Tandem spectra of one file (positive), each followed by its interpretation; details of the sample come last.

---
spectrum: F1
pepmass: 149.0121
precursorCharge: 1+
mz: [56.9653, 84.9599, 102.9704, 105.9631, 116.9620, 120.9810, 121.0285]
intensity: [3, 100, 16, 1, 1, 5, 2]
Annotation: Likely calcium adduct ion: CaC3H9O4+.

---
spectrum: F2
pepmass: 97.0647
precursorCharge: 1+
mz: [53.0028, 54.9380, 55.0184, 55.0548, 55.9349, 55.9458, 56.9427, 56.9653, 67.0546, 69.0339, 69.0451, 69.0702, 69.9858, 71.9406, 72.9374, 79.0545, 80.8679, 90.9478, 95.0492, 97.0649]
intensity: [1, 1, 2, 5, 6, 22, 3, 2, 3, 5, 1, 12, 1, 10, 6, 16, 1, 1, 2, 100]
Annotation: The ion is C6H9O+.

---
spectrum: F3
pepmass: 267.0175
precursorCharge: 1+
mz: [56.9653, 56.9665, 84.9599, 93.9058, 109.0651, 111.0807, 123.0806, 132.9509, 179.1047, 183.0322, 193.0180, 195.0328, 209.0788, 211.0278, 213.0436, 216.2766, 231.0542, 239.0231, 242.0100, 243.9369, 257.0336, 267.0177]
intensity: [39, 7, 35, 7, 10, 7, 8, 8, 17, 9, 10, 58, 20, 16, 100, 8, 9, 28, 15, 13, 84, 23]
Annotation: Neutral losses: CO to 239.0231, C2H2O3 to 193.0180. By mass alone: 111.0807 C7H11O+, 109.0651 C7H9O+.

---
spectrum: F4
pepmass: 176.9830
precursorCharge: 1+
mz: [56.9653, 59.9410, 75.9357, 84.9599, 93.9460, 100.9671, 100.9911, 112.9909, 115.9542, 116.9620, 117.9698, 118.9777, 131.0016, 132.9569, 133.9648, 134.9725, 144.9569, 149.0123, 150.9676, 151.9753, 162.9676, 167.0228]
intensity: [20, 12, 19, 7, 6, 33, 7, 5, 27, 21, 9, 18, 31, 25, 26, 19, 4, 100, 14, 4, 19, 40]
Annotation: Likely inorganic or metal-containing ion.

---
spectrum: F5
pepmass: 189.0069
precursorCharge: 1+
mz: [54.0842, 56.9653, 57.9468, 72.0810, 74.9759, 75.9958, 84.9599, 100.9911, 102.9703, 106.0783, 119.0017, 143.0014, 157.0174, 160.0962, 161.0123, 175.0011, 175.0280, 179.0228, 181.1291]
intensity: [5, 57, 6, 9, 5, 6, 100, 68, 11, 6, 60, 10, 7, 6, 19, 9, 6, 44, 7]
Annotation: Likely calcium adduct ion: CaC5H9O5+.

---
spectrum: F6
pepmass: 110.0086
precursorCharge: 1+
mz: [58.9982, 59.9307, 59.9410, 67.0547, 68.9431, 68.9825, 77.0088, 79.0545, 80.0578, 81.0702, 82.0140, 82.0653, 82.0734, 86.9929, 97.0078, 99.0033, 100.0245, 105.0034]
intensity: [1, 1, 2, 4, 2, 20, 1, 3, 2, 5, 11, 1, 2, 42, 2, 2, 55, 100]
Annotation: Likely magnesium adduct ion: MgC3H4NO2+.

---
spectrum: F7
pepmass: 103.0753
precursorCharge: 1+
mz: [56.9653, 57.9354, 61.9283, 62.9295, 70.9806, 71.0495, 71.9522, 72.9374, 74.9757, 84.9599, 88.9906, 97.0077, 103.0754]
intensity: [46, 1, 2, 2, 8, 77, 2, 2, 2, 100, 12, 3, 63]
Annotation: Ion C5H11O2+, likely [M+H]+ of C5H10O2; structure open. Much of the strong signal is not assigned to this ion.

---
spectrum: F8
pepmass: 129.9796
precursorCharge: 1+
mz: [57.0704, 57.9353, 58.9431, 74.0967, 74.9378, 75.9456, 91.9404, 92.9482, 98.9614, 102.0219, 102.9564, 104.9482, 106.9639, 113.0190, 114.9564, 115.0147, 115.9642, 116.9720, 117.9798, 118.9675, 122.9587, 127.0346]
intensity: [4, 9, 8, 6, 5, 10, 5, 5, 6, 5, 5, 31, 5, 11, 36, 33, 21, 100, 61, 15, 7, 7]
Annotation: Likely inorganic or metal-containing ion.

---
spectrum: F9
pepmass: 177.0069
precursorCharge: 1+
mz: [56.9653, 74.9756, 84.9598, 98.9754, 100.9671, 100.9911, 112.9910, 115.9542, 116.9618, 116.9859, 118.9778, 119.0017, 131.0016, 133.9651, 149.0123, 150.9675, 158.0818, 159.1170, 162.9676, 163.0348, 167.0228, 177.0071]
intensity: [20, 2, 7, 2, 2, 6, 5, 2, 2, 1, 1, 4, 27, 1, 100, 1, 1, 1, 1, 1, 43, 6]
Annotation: Likely calcium adduct ion: CaC4H9O5+.

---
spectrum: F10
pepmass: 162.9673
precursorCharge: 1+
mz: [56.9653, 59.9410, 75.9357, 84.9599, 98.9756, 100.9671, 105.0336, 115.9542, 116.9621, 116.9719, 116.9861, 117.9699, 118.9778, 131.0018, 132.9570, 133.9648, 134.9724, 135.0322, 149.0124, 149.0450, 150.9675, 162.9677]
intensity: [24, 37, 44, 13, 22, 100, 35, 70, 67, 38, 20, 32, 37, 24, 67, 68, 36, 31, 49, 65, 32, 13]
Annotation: Likely inorganic or metal-containing ion.

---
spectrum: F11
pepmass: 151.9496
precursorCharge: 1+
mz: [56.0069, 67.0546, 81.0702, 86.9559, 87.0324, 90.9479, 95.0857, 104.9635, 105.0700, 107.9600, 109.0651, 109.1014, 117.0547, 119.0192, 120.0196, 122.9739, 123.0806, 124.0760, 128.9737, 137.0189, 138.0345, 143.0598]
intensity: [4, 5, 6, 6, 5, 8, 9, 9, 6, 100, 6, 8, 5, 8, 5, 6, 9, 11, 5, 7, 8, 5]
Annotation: Neutral losses: CO2 to 107.9600.

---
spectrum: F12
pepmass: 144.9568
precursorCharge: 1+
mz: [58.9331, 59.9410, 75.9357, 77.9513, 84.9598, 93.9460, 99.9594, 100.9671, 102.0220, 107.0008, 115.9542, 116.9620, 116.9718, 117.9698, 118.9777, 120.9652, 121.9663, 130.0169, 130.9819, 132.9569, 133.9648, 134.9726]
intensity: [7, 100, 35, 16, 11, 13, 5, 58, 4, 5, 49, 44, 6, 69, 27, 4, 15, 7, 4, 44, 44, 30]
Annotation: Likely inorganic or metal-containing ion.

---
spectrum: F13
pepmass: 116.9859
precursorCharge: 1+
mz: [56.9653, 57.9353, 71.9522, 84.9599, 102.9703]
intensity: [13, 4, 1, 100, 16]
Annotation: Likely inorganic or metal-containing ion.

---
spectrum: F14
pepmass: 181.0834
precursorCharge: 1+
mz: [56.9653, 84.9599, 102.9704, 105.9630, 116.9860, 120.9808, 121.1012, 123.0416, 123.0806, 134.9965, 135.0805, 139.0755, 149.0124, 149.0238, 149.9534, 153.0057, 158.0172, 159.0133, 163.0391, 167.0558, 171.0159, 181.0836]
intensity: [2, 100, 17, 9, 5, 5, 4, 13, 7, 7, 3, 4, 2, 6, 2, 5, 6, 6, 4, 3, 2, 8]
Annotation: Ion formula probably C8H14NaO3+. This spectrum alone may not be enough to confirm it. Much of the strong signal is not assigned to this ion.

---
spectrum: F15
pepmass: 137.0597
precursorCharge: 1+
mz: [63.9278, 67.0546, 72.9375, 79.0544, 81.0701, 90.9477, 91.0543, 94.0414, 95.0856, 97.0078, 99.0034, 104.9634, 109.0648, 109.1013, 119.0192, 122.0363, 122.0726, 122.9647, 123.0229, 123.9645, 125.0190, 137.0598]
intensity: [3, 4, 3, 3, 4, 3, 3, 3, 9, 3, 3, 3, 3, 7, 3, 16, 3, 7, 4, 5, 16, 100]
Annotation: The ion is C8H9O2+.

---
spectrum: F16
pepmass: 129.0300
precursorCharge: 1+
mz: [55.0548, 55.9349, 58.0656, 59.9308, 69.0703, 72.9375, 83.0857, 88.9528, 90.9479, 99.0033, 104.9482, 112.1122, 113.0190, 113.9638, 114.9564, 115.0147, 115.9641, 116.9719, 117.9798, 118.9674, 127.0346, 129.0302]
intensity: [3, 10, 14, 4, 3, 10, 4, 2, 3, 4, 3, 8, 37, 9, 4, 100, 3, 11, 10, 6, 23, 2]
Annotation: No confident match or formula.

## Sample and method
Mass spectrometer: Q Exactive
Run type: standard
Method: Q Exactive, positive mode
Material: chemical standard
Title: MSMS-Chooser Methods - Q Exactive
Repository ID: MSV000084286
